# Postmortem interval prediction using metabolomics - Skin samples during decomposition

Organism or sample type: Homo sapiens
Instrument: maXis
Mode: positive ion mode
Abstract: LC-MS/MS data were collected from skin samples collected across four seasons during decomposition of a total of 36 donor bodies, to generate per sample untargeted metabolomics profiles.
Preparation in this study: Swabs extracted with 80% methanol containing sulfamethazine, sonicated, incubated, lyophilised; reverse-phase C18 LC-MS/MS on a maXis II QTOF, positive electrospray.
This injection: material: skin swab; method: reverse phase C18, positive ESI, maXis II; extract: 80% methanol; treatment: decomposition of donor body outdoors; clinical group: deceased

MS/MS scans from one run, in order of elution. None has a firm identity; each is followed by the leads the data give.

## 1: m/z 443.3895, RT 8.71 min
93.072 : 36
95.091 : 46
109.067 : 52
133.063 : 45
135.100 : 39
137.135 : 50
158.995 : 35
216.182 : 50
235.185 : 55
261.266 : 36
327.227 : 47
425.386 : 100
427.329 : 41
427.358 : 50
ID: Tentative composition C30H51O2+. This scan alone may not settle the call. Some main peaks are unassigned, so the spectrum may be mixed.

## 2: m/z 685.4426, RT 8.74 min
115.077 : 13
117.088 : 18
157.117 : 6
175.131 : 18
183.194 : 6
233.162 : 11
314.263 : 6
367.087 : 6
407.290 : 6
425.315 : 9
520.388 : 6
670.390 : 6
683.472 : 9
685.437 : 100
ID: Small ions: 115.077 C6H11O2+.

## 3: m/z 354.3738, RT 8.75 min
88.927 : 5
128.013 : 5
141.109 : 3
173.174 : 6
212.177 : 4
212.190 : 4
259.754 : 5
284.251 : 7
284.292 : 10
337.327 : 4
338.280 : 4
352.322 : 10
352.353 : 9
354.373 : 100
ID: Tentative composition C23H48NO+. This scan alone may not settle the call.

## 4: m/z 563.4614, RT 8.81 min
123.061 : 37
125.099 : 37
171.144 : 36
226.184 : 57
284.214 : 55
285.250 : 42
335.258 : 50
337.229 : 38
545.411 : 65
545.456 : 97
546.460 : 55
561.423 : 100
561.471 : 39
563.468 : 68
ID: Neutral losses: H2O to 545.456.

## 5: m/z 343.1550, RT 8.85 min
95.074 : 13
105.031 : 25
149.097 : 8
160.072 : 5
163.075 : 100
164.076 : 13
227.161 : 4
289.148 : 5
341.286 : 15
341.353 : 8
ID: Tentatively Di(propylene glycol) dibenzoate, CC(COCC(C)OC(=O)c1ccccc1)OC(=O)c1ccccc1 (C20H22O5, [M+H]+). Likely class: Benzene and substituted derivatives. This scan alone may not settle the call. Confidence 0.57.
Assigned peaks: 149.097 C10H13O+; 163.075 C10H11O2+
Structure candidates for C20H22O5 [M+H]+, most likely first: Di(propylene glycol) dibenzoate, CC(COCC(C)OC(=O)c1ccccc1)OC(=O)c1ccccc1 0.57; 2-(2-benzoyloxypropoxy)propyl benzoate, CC(COC(=O)c1ccccc1)OCC(C)OC(=O)c1ccccc1 0.10; 3-(3-benzoyloxypropoxy)propyl benzoate, O=C(OCCCOCCCOC(=O)c1ccccc1)c1ccccc1 0.09; 2-(1-benzoyloxypropan-2-yloxy)propyl benzoate, CC(COC(=O)c1ccccc1)OC(C)COC(=O)c1ccccc1 0.08; other 0.16

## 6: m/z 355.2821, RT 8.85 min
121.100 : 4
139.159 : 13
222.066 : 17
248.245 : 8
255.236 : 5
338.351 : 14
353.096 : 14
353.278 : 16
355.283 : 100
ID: Tentative composition C21H39O4+. This scan alone may not settle the call.

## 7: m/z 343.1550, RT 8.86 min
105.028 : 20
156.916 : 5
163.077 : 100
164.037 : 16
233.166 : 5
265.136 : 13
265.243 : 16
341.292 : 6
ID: Likely Di(propylene glycol) dibenzoate, CC(COCC(C)OC(=O)c1ccccc1)OC(=O)c1ccccc1 (C20H22O5, [M+H]+). This scan alone may not settle the call. Confidence 0.76.
Assigned peaks: 163.077 C10H11O2+
Structure candidates for C20H22O5 [M+H]+, most likely first: Di(propylene glycol) dibenzoate, CC(COCC(C)OC(=O)c1ccccc1)OC(=O)c1ccccc1 0.76; 2-(2-benzoyloxypropoxy)propyl benzoate, CC(COC(=O)c1ccccc1)OCC(C)OC(=O)c1ccccc1 0.04; other 0.20

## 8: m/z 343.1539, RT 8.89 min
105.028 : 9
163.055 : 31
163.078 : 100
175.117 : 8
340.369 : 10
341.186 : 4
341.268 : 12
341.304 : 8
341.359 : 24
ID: Composition C20H23O5+; not identified further. This scan alone may not settle the call. Some main peaks are unassigned, so the spectrum may be mixed.

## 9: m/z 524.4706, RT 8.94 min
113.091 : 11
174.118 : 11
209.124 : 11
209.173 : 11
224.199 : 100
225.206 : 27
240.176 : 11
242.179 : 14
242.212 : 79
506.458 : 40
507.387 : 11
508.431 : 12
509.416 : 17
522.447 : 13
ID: Tentative composition C32H62NO4+. This scan alone may not settle the call. Confidence 0.85.
Assigned peaks: 224.199 C14H26NO+; 240.176 C17H22N+; 242.212 C14H28NO2+; 506.458 C32H60NO3+ (H2O lost); 508.431 C31H58NO4+ (CH4 lost)

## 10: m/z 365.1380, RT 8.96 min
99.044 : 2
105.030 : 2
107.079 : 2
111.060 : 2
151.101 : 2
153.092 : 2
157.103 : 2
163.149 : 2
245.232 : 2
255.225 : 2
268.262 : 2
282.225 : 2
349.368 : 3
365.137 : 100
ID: Tentative composition C20H22NaO5+. Another ion of the same compound would help confirm this.

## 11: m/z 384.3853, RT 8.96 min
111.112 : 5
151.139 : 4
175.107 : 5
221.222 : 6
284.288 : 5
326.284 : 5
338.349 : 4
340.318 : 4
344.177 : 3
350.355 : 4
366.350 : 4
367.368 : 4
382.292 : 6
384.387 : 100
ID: Tentative composition C24H50NO2+. This scan alone may not settle the call.

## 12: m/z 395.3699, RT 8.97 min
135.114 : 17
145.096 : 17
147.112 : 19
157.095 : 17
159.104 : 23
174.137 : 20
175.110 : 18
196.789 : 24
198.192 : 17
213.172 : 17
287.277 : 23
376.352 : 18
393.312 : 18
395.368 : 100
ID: Small ions: 145.096 C6H13N2O2+.

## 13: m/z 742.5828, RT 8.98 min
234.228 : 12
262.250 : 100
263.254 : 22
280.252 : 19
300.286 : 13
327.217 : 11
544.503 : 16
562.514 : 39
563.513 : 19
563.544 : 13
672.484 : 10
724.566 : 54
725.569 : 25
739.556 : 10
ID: Composition C42H80NO9+; not identified further.

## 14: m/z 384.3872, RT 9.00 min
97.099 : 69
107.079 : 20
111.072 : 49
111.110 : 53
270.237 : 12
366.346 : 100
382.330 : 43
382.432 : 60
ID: Tentative composition C24H50NO2+. This scan alone may not settle the call.

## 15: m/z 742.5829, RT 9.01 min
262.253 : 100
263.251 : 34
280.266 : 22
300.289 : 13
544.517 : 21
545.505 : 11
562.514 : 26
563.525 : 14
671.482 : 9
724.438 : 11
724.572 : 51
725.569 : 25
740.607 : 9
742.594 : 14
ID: Likely formula C42H79NO9 ([M+H]+, ion C42H80NO9+). Likely class: Sphingolipids. Confidence 0.84.
Assigned peaks: 262.253 C18H32N+; 280.266 C18H34NO+; 300.289 C18H38NO2+; 545.505 C40H65+; 724.572 C42H78NO8+ (H2O lost)

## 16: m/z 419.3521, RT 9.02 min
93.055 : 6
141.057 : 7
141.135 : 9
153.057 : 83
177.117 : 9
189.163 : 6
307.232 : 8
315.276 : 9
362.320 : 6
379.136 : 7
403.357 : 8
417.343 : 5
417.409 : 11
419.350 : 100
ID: Tentative composition C27H47O3+. This scan alone may not settle the call.

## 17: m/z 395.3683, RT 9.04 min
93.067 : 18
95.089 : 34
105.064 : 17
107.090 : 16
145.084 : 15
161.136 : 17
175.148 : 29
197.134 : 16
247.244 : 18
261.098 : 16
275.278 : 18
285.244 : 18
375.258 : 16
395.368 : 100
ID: Tentative composition C29H47+. This scan alone may not settle the call. Some main peaks are unassigned, so the spectrum may be mixed.

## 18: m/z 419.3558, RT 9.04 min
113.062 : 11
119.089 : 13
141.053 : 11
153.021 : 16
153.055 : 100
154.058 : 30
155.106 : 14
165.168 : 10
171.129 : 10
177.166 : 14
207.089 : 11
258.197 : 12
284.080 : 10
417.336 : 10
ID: Tentative composition C27H47O3+. This scan alone may not settle the call. Confidence 0.76.
Assigned peaks: 153.055 C8H9O3+; 155.106 C9H15O2+

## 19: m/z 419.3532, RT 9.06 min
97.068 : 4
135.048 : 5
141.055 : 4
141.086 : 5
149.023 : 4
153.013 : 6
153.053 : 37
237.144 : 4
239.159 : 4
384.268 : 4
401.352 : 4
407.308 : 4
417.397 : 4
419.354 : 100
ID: Tentative composition C27H47O3+. This scan alone may not settle the call.

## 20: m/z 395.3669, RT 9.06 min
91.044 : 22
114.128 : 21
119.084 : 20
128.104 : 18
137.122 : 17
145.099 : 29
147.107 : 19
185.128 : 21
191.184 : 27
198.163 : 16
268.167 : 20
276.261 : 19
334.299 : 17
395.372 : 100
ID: Tentative composition C29H47+. This scan alone may not settle the call. Some main peaks are unassigned, so the spectrum may be mixed.

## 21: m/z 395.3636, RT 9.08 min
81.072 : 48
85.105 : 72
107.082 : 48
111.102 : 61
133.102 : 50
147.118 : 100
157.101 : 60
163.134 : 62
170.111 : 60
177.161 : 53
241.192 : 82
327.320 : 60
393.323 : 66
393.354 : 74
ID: Tentative composition C29H47+. This scan alone may not settle the call.

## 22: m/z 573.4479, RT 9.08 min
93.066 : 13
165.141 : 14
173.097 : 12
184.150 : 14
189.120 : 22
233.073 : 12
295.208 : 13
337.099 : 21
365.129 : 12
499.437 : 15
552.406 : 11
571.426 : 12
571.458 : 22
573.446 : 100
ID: Tentative composition C34H62NaO5+. Another ion of the same compound would help confirm this.

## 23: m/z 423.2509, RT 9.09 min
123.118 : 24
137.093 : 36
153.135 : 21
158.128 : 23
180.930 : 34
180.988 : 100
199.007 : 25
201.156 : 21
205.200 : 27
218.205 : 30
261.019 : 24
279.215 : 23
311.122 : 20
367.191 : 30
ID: Tentative composition C20H40O7P+. This scan alone may not settle the call.

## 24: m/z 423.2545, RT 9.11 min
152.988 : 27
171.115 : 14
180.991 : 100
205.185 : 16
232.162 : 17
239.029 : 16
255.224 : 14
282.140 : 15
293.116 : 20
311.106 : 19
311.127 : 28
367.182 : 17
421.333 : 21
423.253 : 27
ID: Tentative composition C20H40O7P+. This scan alone may not settle the call.

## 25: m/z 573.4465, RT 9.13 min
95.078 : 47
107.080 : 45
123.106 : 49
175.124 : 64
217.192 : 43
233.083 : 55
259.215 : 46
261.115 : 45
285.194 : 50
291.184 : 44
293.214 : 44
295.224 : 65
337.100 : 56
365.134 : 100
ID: Tentative composition C34H62NaO5+. Another ion of the same compound would help confirm this.

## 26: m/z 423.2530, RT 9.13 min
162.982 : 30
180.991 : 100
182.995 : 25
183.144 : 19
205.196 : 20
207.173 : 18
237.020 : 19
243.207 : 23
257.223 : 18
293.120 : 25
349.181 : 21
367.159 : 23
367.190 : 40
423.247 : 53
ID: Tentative composition C20H40O7P+. This scan alone may not settle the call.

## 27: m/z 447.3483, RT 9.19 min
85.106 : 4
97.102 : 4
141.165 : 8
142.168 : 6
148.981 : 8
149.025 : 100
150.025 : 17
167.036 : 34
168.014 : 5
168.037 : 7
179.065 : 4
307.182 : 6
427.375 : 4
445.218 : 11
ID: Tentative composition C28H47O4+. This scan alone may not settle the call. Some main peaks are unassigned, so the spectrum may be mixed.

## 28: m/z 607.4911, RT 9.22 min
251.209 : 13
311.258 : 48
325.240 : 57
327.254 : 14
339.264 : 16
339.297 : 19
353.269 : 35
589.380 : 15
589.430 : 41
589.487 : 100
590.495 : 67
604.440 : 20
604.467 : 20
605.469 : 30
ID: Tentative composition C37H67O6+. Confidence 0.83.
Assigned peaks: 311.258 C19H35O3+; 325.240 C19H33O4+; 327.254 C19H35O4+; 353.269 C21H37O4+; 589.487 C37H65O5+ (H2O lost)

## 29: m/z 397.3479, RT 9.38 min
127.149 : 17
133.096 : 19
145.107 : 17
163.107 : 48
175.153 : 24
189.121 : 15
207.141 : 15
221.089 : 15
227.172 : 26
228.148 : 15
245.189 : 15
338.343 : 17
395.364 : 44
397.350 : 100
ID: Tentative composition C28H45O+. This scan alone may not settle the call. Some main peaks are unassigned, so the spectrum may be mixed.
